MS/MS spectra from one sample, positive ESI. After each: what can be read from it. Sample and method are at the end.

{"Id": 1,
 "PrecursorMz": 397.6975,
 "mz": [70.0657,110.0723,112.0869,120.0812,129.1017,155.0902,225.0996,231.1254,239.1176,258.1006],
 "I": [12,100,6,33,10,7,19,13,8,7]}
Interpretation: Low-mass fragments fit 120.0812 C8H10N+, 70.0657 C4H8N+. Often a marker: 120.0812 (phenylalanine immonium); isomers are possible. Eluted at 3.6 min.

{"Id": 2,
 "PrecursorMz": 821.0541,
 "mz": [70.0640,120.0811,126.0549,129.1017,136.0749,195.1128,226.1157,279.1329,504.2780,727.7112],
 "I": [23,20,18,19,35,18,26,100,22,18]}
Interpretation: Low-mass fragments fit 120.0811 C8H10N+. Often a marker: 120.0811 (phenylalanine immonium); isomers are possible. Eluted at 4.2 min.

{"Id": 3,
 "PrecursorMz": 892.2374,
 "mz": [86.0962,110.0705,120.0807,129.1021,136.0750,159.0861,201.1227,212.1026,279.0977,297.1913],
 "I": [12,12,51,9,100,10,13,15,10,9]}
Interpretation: Low-mass fragments fit 120.0807 C8H10N+, 110.0705 C5H8N3+, 86.0962 C5H12N+. Often a marker: 120.0807 (phenylalanine immonium); isomers are possible. Eluted at 4.6 min.

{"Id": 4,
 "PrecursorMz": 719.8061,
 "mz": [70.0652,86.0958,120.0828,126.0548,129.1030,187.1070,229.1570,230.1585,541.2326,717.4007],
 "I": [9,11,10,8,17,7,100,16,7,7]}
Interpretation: Low-mass fragments fit 86.0958 C5H12N+, 70.0652 C4H8N+. Eluted at 3.6 min.

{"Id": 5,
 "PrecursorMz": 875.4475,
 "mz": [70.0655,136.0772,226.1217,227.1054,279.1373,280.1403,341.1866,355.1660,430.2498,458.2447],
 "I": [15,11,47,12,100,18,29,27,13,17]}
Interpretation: Low-mass fragments fit 70.0655 C4H8N+. Eluted at 3.9 min.

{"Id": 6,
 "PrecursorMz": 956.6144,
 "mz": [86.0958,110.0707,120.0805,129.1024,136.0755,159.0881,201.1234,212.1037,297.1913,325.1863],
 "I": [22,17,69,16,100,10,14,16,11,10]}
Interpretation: Low-mass fragments fit 120.0805 C8H10N+, 110.0707 C5H8N3+, 86.0958 C5H12N+. Often a marker: 120.0805 (phenylalanine immonium), 110.0707 (histidine immonium), 86.0958 (leucine or isoleucine immonium); isomers are possible. Eluted at 4.6 min.

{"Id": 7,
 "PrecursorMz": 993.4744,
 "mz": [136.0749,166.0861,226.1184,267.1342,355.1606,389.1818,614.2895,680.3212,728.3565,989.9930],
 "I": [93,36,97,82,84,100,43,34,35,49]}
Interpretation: Not annotated. Eluted at 4.2 min.

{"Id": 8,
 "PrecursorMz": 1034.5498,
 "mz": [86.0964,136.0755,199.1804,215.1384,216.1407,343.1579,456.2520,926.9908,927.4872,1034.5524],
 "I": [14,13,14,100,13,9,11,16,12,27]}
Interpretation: Low-mass fragments fit 86.0964 C5H12N+. Eluted at 4.4 min.

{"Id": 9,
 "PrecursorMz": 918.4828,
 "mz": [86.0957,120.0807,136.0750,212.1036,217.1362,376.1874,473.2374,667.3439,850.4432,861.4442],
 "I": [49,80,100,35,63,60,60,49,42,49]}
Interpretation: Low-mass fragments fit 120.0807 C8H10N+, 86.0957 C5H12N+. Often a marker: 120.0807 (phenylalanine immonium), 86.0957 (leucine or isoleucine immonium); isomers are possible. Eluted at 4.5 min.

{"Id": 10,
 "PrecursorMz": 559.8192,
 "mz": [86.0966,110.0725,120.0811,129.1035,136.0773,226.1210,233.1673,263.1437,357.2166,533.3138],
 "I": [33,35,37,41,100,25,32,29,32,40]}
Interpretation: Low-mass fragments fit 120.0811 C8H10N+, 86.0966 C5H12N+. Often a marker: 120.0811 (phenylalanine immonium), 86.0966 (leucine or isoleucine immonium); isomers are possible. Eluted at 3.9 min.

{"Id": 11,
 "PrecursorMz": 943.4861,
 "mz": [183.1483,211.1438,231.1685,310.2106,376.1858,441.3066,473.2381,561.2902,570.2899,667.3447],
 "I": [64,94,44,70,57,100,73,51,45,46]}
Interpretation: No annotation. Eluted at 4.2 min.

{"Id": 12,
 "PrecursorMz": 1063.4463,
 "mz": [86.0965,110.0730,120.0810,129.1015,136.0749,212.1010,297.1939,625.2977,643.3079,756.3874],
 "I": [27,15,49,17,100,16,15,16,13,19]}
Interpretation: Low-mass fragments fit 120.0810 C8H10N+, 86.0965 C5H12N+. Often a marker: 120.0810 (phenylalanine immonium), 86.0965 (leucine or isoleucine immonium); isomers are possible. Eluted at 4.8 min.

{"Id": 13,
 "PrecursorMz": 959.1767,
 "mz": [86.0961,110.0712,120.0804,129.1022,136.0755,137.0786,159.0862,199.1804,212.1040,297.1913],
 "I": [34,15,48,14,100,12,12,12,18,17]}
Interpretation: Low-mass fragments fit 120.0804 C8H10N+, 86.0961 C5H12N+. Often a marker: 120.0804 (phenylalanine immonium), 86.0961 (leucine or isoleucine immonium); isomers are possible. Eluted at 4.7 min.

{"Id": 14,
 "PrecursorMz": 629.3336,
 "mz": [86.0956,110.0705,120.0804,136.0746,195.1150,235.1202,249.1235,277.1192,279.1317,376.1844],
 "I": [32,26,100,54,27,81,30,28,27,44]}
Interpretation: Low-mass fragments fit 120.0804 C8H10N+, 110.0705 C5H8N3+, 86.0956 C5H12N+. Often a marker: 120.0804 (phenylalanine immonium), 110.0705 (histidine immonium), 86.0956 (leucine or isoleucine immonium); isomers are possible. Eluted at 4.2 min.

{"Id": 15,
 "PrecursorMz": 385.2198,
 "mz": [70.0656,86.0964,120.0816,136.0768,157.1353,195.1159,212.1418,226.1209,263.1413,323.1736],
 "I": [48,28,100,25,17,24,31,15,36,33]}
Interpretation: Low-mass fragments fit 120.0816 C8H10N+, 86.0964 C5H12N+, 70.0656 C4H8N+. Often a marker: 120.0816 (phenylalanine immonium), 86.0964 (leucine or isoleucine immonium), 70.0656 (proline immonium); isomers are possible. Eluted at 3.6 min.

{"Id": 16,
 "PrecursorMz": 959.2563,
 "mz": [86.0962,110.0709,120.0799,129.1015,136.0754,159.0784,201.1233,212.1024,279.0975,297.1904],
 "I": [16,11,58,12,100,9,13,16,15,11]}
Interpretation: Low-mass fragments fit 110.0709 C5H8N3+, 86.0962 C5H12N+. Often a marker: 86.0962 (leucine or isoleucine immonium); isomers are possible. Eluted at 4.6 min.

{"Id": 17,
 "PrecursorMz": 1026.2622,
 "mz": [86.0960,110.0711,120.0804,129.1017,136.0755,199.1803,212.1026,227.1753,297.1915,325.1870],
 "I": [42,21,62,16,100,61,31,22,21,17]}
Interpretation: Low-mass fragments fit 120.0804 C8H10N+, 86.0960 C5H12N+. Often a marker: 120.0804 (phenylalanine immonium), 86.0960 (leucine or isoleucine immonium); isomers are possible. Eluted at 4.7 min.

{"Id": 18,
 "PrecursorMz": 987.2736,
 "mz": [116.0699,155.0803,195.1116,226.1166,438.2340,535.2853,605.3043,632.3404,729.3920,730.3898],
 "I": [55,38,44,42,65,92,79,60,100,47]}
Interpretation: Low-mass fragments fit 116.0699 C5H10NO2+. Eluted at 4.4 min.

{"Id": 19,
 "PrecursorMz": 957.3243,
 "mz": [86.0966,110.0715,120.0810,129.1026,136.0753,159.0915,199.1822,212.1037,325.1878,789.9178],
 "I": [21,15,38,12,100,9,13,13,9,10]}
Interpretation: Low-mass fragments fit 159.0915 C10H11N2+, 120.0810 C8H10N+, 86.0966 C5H12N+. Often a marker: 120.0810 (phenylalanine immonium), 86.0966 (leucine or isoleucine immonium); isomers are possible. Eluted at 4.8 min.

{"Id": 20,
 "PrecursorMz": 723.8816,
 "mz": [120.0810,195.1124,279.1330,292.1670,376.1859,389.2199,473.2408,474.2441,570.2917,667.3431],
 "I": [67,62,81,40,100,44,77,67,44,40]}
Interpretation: Low-mass fragments fit 120.0810 C8H10N+. Often a marker: 120.0810 (phenylalanine immonium); isomers are possible. Eluted at 4.3 min.

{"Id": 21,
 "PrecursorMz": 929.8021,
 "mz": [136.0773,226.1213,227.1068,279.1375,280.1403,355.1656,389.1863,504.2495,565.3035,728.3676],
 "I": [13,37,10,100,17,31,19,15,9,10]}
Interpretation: No annotation. Eluted at 4.0 min.

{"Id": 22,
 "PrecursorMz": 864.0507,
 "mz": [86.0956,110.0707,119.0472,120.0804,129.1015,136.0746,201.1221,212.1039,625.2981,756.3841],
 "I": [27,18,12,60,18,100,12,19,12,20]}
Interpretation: Low-mass fragments fit 120.0804 C8H10N+, 110.0707 C5H8N3+, 86.0956 C5H12N+. Often a marker: 120.0804 (phenylalanine immonium), 110.0707 (histidine immonium), 86.0956 (leucine or isoleucine immonium); isomers are possible. Eluted at 4.7 min.

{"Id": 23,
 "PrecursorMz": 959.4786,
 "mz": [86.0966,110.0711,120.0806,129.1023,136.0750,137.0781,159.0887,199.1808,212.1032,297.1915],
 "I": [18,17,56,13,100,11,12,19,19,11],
 "assignment": ["C5H12N+","C5H8N3+","C8H10N+","","C8H10NO+","","","C11H23N2O+","C9H14N3O3+",""]}
Interpretation: Ion formula probably C51H63N10O9+. Eluted at 4.7 min.

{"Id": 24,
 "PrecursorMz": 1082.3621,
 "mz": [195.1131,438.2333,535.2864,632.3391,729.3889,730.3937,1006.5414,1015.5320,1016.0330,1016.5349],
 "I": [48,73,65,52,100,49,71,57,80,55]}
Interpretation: Unassigned. Eluted at 4.4 min.

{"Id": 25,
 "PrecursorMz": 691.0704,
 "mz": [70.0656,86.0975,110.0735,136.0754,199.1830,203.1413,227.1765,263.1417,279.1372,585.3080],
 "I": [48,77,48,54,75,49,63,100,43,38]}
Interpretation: Low-mass fragments fit 86.0975 C5H12N+, 70.0656 C4H8N+. Often a marker: 86.0975 (leucine or isoleucine immonium), 70.0656 (proline immonium); isomers are possible. Eluted at 4.1 min.

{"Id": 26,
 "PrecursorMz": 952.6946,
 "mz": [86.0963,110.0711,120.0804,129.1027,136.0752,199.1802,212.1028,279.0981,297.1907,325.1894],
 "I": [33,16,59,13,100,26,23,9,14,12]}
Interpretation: Low-mass fragments fit 120.0804 C8H10N+, 86.0963 C5H12N+. Often a marker: 120.0804 (phenylalanine immonium), 86.0963 (leucine or isoleucine immonium); isomers are possible. Eluted at 4.8 min.

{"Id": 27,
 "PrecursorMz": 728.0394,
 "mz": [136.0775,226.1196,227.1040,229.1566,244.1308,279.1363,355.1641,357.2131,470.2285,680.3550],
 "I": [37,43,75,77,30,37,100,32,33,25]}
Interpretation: Unknown. Eluted at 3.6 min.

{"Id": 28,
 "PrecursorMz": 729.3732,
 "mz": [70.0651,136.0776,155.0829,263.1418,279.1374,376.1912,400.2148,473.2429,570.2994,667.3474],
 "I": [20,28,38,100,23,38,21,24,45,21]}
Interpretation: Low-mass fragments fit 70.0651 C4H8N+. Often a marker: 70.0651 (proline immonium); isomers are possible. Eluted at 4.1 min.

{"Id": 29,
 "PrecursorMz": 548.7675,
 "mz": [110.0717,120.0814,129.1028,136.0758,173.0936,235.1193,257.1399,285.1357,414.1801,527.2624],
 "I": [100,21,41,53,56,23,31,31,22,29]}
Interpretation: Low-mass fragments fit 120.0814 C8H10N+. Often a marker: 120.0814 (phenylalanine immonium); isomers are possible. Eluted at 3.5 min.

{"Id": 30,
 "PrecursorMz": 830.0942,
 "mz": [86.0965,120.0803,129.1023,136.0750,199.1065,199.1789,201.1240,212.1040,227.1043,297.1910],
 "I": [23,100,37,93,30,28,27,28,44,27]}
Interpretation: Low-mass fragments fit 120.0803 C8H10N+, 86.0965 C5H12N+. Often a marker: 120.0803 (phenylalanine immonium), 86.0965 (leucine or isoleucine immonium); isomers are possible. Eluted at 4.7 min.

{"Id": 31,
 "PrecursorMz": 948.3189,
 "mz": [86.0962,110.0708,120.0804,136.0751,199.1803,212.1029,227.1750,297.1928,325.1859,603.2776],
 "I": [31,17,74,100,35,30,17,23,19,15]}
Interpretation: Low-mass fragments fit 120.0804 C8H10N+, 110.0708 C5H8N3+, 86.0962 C5H12N+. Often a marker: 120.0804 (phenylalanine immonium), 110.0708 (histidine immonium), 86.0962 (leucine or isoleucine immonium); isomers are possible. Eluted at 4.7 min.

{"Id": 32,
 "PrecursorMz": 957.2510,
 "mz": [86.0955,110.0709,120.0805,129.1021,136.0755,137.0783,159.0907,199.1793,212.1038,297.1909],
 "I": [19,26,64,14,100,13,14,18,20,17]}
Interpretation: Low-mass fragments fit 120.0805 C8H10N+, 110.0709 C5H8N3+, 86.0955 C5H12N+. Often a marker: 120.0805 (phenylalanine immonium), 110.0709 (histidine immonium), 86.0955 (leucine or isoleucine immonium); isomers are possible. Eluted at 4.7 min.

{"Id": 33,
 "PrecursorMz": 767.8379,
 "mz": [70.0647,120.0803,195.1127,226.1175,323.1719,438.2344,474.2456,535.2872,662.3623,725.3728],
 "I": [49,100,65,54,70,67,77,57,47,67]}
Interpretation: Low-mass fragments fit 120.0803 C8H10N+, 70.0647 C4H8N+. Often a marker: 120.0803 (phenylalanine immonium), 70.0647 (proline immonium); isomers are possible. Eluted at 4.5 min.

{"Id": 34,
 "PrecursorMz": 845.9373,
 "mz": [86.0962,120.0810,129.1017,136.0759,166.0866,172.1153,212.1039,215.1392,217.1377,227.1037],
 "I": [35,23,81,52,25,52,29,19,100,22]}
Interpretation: Low-mass fragments fit 136.0759 C8H10NO+, 120.0810 C8H10N+, 86.0962 C5H12N+. Often a marker: 136.0759 (tyrosine immonium), 120.0810 (phenylalanine immonium), 86.0962 (leucine or isoleucine immonium); isomers are possible. Eluted at 4.1 min.

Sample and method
Organism or sample type: Homo sapiens
Mass spectrometer: maXis
Study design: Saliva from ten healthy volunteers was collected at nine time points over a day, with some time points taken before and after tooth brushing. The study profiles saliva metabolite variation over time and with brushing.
Sample metadata: time: time point 6; extract: methanol; material: saliva
Title: SEED - Saliva Metabolomics
